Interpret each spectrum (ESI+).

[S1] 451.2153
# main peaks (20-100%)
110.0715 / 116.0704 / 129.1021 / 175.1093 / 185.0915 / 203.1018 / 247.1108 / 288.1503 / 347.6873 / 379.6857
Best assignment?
By mass alone: 129.1021 C6H13N2O+, 116.0704 C5H10NO2+. Elutes at 226 s.

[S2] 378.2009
# main peaks (20-100%)
116.0703 [C5H10NO2+] / 136.0754 [C8H10NO+] / 235.1433 [C13H19N2O2+ (loss of C6H9NO3)]
# other peaks (0-20%)
110.0714 [C5H8N3+] / 120.0804 [C8H10N+] / 129.1016 [C6H13N2O+] / 137.0786 / 169.1331 [C9H17N2O+] / 173.0926 / 183.1488 [C10H19N2O+ (loss of C9H9NO4)]
Best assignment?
Likely Tyr-Val-Pro, CC(C)C(NC(=O)C(N)Cc1ccc(O)cc1)C(=O)N1CCCC1C(=O)O or a close isomer (C19H27N3O5, [M+H]+). Estimated probability 0.75. Elutes at 228 s.
Chance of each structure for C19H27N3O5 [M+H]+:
Tyr-Val-Pro, CC(C)C(NC(=O)C(N)Cc1ccc(O)cc1)C(=O)N1CCCC1C(=O)O (75%)
something else (25%)

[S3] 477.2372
# main peaks (20-100%)
150.0544 [C8H8NO2+] / 151.0619 / 157.0970 [C7H13N2O2+] / 214.0524 [C9H12NO3S+] / 229.1538 [C11H21N2O3+]
# other peaks (0-20%)
129.1012 [C6H13N2O+] / 168.0651 [C8H10NO3+] / 185.0914 [C8H13N2O3+] / 230.1566 / 249.0900
What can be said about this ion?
C20H37N4O7S+; most likely C20H36N4O7S as [M+H]+. No structure assigned. Estimated probability 0.90. Elutes at 229 s.
Chance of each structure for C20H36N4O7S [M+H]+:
CCC(C)C(NC(=O)C1CCCN1C(=O)C(CCS(C)=O)NC(=O)C(N)C(C)O)C(=O)O (in silico) (8%)
CC(C)CC(NC(=O)C1CCCN1C(=O)C(CCS(C)=O)NC(=O)C(N)C(C)O)C(=O)O (in silico) (3%)
something else (89%)

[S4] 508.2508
# main peaks (20-100%)
110.0715 [C5H8N3+] / 227.1131 / 391.2077 [C18H27N6O4+ (loss of C4H7NO3)] / 419.2028 [C19H27N6O5+ (loss of C3H7NO2)] / 508.2514 [C22H34N7O7+ (precursor)]
# other peaks (0-20%)
156.0770 [C6H10N3O2+] / 181.1067 / 209.1023 / 228.1158 / 392.2112
Best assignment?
C22H34N7O7+; most likely C22H33N7O7 as [M+H]+. No structure assigned. Estimated probability 0.75. Elutes at 231 s.

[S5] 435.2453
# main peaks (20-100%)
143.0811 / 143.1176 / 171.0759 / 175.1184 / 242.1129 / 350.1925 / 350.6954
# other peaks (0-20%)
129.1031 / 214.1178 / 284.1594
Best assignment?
By mass alone: 143.1176 C7H15N2O+. Elutes at 232 s.

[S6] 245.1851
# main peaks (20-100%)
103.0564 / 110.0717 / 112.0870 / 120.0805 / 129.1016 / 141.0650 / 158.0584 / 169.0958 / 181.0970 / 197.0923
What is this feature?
No annotation. Elutes at 233 s.

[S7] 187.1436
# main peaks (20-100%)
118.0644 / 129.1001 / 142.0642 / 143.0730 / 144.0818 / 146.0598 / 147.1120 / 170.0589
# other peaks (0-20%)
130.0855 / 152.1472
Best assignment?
Tentative composition C9H19N2O2+. A better scan would help confirm this. Some main peaks are unassigned, so the spectrum may be mixed. Elutes at 235 s.

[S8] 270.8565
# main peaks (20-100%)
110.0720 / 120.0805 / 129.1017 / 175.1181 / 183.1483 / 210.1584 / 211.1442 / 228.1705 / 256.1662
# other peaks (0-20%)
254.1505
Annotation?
Not annotated. Elutes at 237 s.

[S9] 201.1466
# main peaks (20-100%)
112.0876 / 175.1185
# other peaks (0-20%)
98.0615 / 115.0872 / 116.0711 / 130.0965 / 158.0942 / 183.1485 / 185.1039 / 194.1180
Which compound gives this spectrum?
By mass alone: 130.0965 C5H12N3O+. Elutes at 239 s.

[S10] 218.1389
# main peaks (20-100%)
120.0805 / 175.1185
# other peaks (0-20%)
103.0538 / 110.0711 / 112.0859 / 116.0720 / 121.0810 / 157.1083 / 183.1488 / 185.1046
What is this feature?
By mass alone: 112.0859 C5H10N3+. Elutes at 244 s.

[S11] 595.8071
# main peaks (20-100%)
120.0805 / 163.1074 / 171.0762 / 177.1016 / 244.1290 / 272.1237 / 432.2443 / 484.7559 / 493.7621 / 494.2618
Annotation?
By mass alone: 120.0805 C8H10N+. Commonly read as 120.0805 (phenylalanine immonium), though other structures fit. Elutes at 245 s.

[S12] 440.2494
# main peaks (20-100%)
110.0705 [C5H8N3+] / 120.0809 [C8H10N+] / 129.1011 [C6H13N2O+] / 136.0754 [C8H10NO+] / 155.0822 / 183.1484 [C10H19N2O+] / 195.1128 [C10H15N2O2+] / 200.1388 [C9H18N3O2+] / 229.1530 [C11H21N2O3+] / 244.1289 [C10H18N3O4+ (loss of C10H16N2O2)]
What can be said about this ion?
Tentative composition C20H34N5O6+. Estimated probability 0.51. Elutes at 257 s.

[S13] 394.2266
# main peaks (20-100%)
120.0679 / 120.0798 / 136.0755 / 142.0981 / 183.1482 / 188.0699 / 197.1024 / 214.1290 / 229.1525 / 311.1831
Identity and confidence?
By mass alone: 136.0755 C8H10NO+, 120.0798 C8H10N+. Commonly read as 136.0755 (tyrosine immonium), 120.0798 (phenylalanine immonium), though other structures fit. Elutes at 258 s.

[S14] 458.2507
# main peaks (20-100%)
169.1086 [C7H13N4O+] / 197.1027 [C8H13N4O2+] / 227.1375 [C11H19N2O3+] / 229.1542 [C11H21N2O3+] / 263.1391 [C14H19N2O3+ (loss of C8H13N5O)] / 360.1911 / 413.2299 [C21H29N6O3+ (loss of CH3NO)] / 430.2559 [C21H32N7O3+ (loss of CO)] / 431.2582 / 458.2511 [C22H32N7O4+ (precursor)]
Annotation?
Tentative composition C22H32N7O4+. A better scan would help confirm this. Estimated probability 0.68. Elutes at 267 s.

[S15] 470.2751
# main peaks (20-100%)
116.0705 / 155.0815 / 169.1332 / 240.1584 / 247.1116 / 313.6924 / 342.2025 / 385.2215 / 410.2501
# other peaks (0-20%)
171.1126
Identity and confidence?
By mass alone: 116.0705 C5H10NO2+. Elutes at 267 s.

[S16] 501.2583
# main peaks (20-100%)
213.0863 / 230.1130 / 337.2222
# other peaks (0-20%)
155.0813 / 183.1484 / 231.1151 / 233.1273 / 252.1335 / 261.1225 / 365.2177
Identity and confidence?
Formula candidates: C27H37N2O7+ (score 0.17, explains 100%). Elutes at 286 s.

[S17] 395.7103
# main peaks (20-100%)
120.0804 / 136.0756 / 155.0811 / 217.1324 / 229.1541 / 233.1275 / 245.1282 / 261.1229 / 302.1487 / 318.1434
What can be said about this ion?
By mass alone: 136.0756 C8H10NO+, 120.0804 C8H10N+. Commonly read as 136.0756 (tyrosine immonium), 120.0804 (phenylalanine immonium), though other structures fit. Elutes at 298 s.

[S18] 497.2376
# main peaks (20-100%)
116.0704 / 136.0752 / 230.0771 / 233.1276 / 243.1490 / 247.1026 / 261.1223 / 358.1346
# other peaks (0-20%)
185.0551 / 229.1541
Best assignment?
By mass alone: 116.0704 C5H10NO2+. Elutes at 310 s.

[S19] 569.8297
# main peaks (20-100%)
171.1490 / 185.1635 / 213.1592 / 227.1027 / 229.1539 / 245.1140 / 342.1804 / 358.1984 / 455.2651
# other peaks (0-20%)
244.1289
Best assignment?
By mass alone: 171.1490 C9H19N2O+. Elutes at 312 s.

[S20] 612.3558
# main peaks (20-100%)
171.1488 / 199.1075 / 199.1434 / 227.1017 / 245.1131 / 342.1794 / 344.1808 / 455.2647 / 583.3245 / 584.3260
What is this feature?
No annotation. Elutes at 313 s.

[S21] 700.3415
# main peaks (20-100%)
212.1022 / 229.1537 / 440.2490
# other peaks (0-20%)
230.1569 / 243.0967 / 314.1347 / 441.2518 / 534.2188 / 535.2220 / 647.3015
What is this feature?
Unassigned. Elutes at 327 s.

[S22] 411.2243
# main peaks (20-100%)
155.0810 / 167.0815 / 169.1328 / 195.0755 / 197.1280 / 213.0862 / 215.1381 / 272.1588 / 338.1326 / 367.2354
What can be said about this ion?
Losses from the precursor: CO2 to 367.2354. Elutes at 330 s.

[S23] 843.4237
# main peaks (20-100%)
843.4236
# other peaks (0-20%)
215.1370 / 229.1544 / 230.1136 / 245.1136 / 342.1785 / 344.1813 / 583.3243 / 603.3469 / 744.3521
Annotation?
C38H60N8NaO12+; most likely C38H60N8O12 as [M+Na]+. No structure assigned. Another ion of the same compound would help confirm this. Estimated probability 0.84. Elutes at 330 s.

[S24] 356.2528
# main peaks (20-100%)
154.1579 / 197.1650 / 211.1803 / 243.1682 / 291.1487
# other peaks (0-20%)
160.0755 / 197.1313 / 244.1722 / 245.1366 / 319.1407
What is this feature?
By mass alone: 154.1579 C10H20N+. Formula candidates: C18H34N3O4+ (score 0.27, explains 57%). Elutes at 337 s.

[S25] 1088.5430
# main peaks (20-100%)
261.1229 [C14H17N2O3+] / 376.1858 / 453.2079 / 600.2771 / 601.2809 / 713.3614 / 714.3644
# other peaks (0-20%)
377.1894 / 454.2100 / 489.2707
Identity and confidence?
Tentative composition C53H74N11O14+. Estimated probability 0.52. Elutes at 341 s.

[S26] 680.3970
# main peaks (20-100%)
244.1284
# other peaks (0-20%)
147.0755 [C5H11N2O3+] / 169.1336 [C9H17N2O+] / 197.1271 [C10H17N2O2+] / 211.1441 [C11H19N2O2+] / 227.1008 / 229.1543 [C11H21N2O3+] / 241.1535 [C12H21N2O3+] / 245.1333 / 338.2056
Best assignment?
C32H54N7O9+; most likely C32H53N7O9 as [M+H]+. No structure assigned. Estimated probability 0.81. Elutes at 343 s.

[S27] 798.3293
# main peaks (20-100%)
230.1131 / 798.3278 [C35H49N7NaO13+ (precursor)]
# other peaks (0-20%)
203.1016 / 354.1654 / 439.2528 / 459.1842 / 467.2475 / 468.2505 / 566.3182 / 711.2902 [C32H44N6NaO11+ (loss of C3H5NO2)]
What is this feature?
C35H49N7NaO13+; most likely C35H49N7O13 as [M+Na]+. No structure assigned. Another ion of the same compound would help confirm this. Estimated probability 0.77. Elutes at 345 s.

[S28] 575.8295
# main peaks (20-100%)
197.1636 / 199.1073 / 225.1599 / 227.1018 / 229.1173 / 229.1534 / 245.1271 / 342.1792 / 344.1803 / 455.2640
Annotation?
Not annotated. Elutes at 345 s.

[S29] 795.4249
# main peaks (20-100%)
230.1126 / 354.1644 / 439.2545 / 467.2486
# other peaks (0-20%)
197.1278 [C10H17N2O2+] / 225.1227 [C11H17N2O3+] / 231.1157 / 329.1801 / 468.2500 / 566.3165
Annotation?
C36H59N8O12+; most likely C36H58N8O12 as [M+H]+. No structure assigned. Estimated probability 0.78. Elutes at 348 s.
Chance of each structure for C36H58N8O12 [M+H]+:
CCC(C)C(NC(=O)C(CCC(=O)O)NC(=O)C(CC(C)C)NC(=O)C1CCC(=O)N1)C(=O)NC(C(=O)N1CCCC1C(=O)NC(CC(N)=O)C(=O)O)C(C)C (in silico) (8%)
CCC(C)C(NC(=O)C1CCC(=O)N1)C(=O)NC(CCC(=O)O)C(=O)NC(C(=O)NC(C(=O)N1CCCC1C(=O)NC(CC(N)=O)C(=O)O)C(C)C)C(C)CC (in silico) (3%)
something else (89%)

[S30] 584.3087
# main peaks (20-100%)
229.1538 [C11H21N2O3+]
# other peaks (0-20%)
120.0804 [C8H10N+] / 181.0963 [C9H13N2O2+] / 183.1479 [C10H19N2O+] / 209.0910 [C10H13N2O3+] / 215.1371 / 230.1582 / 263.1371 [C14H19N2O3+] / 360.1909 [C19H26N3O4+] / 376.2209 [C20H30N3O4+]
Which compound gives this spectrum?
C30H42N5O7+; most likely C30H41N5O7 as [M+H]+. No structure assigned. Estimated probability 0.90. Elutes at 351 s.

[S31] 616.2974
# main peaks (20-100%)
229.1541 [C11H21N2O3+]
# other peaks (0-20%)
120.0810 [C8H10N+] / 183.1483 [C10H19N2O+] / 230.1565 / 376.2207 [C20H30N3O4+]
Which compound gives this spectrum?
C30H42N5O9+; most likely C30H41N5O9 as [M+H]+. No structure assigned. Estimated probability 0.82. Elutes at 352 s.
Chance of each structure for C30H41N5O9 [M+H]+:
CCC(C)C(NC(=O)C1CCCN1C(=O)C(Cc1ccccc1)NC(=O)C(CCC(=O)O)NC(=O)C1CCC(=O)N1)C(=O)O (in silico) (7%)
CC(C)CC(NC(=O)C1CCCN1C(=O)C(Cc1ccccc1)NC(=O)C(CCC(=O)O)NC(=O)C1CCC(=O)N1)C(=O)O (in silico) (4%)
something else (89%)

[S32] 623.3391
# main peaks (20-100%)
212.1024 [C9H14N3O3+] / 229.1539 [C11H21N2O3+] / 281.1487 / 309.1440 / 540.0054
# other peaks (0-20%)
230.1584 / 393.9711 / 475.9928 / 477.9897 / 558.0145
Annotation?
Tentative composition C29H47N6O9+. Estimated probability 0.65. Elutes at 353 s.

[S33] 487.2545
# main peaks (20-100%)
120.0804 [C8H10N+] / 132.0813 [C9H10N+] / 188.1425 [C13H18N+] / 215.1386 [C10H19N2O3+] / 229.1517 / 245.1641 [C15H21N2O+] / 273.1595 [C16H21N2O2+] / 374.2072 [C20H28N3O4+ (loss of C5H7NO2)]
# other peaks (0-20%)
116.0713 / 231.1123 [C13H15N2O2+]
What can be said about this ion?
C25H35N4O6+; most likely C25H34N4O6 as [M+H]+. No structure assigned. Estimated probability 0.75. Elutes at 357 s.

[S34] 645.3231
# main peaks (20-100%)
229.1545 / 532.2352 / 645.3240 [C29H46N6NaO9+ (precursor)]
# other peaks (0-20%)
120.0815 / 183.1466 [C8H20N2NaO+] / 211.1424 [C11H19N2O2+] / 215.1373 / 244.1254 / 462.2330 / 533.2316
Best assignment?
C29H46N6NaO9+; most likely C29H46N6O9 as [M+Na]+. No structure assigned. A better scan would help confirm this. Estimated probability 0.76. Elutes at 357 s.

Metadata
MS platform: maXis
Method: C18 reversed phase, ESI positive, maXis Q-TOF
Run type: medium control
Medium: BHI liquid medium
Data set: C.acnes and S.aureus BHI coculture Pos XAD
